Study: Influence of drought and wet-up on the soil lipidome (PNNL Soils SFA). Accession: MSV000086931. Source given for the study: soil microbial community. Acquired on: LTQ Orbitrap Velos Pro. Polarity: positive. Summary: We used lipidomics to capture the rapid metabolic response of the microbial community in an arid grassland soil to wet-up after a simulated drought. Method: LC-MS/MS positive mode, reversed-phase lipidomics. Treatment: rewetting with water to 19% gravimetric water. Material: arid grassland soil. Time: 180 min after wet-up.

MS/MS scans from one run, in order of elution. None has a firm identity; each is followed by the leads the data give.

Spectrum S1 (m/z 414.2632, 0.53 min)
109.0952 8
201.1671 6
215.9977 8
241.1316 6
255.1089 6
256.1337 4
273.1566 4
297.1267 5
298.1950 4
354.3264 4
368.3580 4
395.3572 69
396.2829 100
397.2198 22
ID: Ion formula probably C25H36NO4+. A better scan would help confirm this. Much of the strong signal is not assigned to this ion.

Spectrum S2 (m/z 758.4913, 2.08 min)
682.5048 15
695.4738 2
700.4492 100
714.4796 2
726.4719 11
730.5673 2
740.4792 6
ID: Ranked ion formulas (unconfirmed): C42H68N3O9+ 0.14. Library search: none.

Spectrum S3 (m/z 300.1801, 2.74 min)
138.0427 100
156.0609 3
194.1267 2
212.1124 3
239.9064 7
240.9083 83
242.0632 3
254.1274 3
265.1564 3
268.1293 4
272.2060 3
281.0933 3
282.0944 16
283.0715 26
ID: Ion formula C15H26NO5+; adduct and structure open. A better scan would help confirm this. Much of the strong signal is not assigned to this ion.

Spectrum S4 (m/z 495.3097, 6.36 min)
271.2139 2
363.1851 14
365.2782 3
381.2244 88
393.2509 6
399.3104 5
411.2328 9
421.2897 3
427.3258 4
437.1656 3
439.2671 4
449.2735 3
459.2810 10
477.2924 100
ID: Ion formula C31H43O5+; adduct and structure open. Another ion of the same compound would help confirm this.

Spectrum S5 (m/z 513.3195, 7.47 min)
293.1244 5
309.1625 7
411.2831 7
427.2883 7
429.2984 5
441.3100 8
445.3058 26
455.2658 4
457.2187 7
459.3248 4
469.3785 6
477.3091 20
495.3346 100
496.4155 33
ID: Ion formula probably C31H45O6+. Another ion of the same compound would help confirm this. Much of the strong signal is not assigned to this ion.

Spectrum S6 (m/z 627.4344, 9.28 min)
283.2236 4
284.2418 4
503.3388 3
514.3393 3
543.4037 3
559.3491 8
569.4243 29
571.3876 5
581.4366 4
583.4923 4
591.5520 10
599.2770 5
609.4224 100 C37H57N2O5+ (loss of H2O)
610.4821 26
ID: Ion formula probably C37H59N2O6+.

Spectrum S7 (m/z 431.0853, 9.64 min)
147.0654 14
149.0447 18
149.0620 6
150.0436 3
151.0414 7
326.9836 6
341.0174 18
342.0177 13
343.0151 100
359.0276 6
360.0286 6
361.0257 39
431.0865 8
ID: Likely metal adduct ion.

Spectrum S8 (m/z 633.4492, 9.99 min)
233.0804 4
277.1430 3
289.1431 29 C17H21O4+
293.1377 5 C16H21O5+
305.1380 100 C17H21O5+
307.1537 3
345.2054 3
359.1847 10 C21H27O5+
361.2003 29 C21H29O5+
425.2678 3
429.2638 3
437.2677 6 C28H37O4+
493.3307 27 C32H45O4+
509.3256 37 C32H45O5+
ID: Ion formula probably C41H61O5+.
